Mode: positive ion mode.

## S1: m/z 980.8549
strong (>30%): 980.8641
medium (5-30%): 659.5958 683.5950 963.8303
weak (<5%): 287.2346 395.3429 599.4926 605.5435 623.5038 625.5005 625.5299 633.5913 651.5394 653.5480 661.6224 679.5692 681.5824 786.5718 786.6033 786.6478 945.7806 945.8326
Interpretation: Ion formula probably C63H112NO6+. Class: Glycerolipids. The selected precursor is its M+2 isotope peak. RT 10.9 min.

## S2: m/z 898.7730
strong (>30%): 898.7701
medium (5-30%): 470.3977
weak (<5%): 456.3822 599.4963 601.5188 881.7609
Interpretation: Ion formula probably C57H102NO6+. The selected precursor is its M+2 isotope peak. RT 11.4 min.

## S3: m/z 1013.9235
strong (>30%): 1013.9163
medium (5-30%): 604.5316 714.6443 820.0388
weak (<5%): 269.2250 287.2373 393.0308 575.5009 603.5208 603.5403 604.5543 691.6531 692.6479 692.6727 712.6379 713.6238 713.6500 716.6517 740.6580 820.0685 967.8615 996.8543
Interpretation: Ion formula probably C65H122NO6+. The selected precursor is its M+1 isotope peak. RT 11.6 min.

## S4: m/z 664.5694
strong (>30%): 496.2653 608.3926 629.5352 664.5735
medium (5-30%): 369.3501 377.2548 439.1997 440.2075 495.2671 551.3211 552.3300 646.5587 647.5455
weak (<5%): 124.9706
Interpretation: Mass differences fit NH3 to 647.5455, H2O + NH3 to 629.5352. No formula scored well. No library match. RT 12.3 min.

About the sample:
Sample origin: Homo sapiens
Method: QTOF positive mode
Material: plasma
Project: Metabolomics Workbench ST000661 - GNPS - CHOICE clinical weight loss study
Keywords: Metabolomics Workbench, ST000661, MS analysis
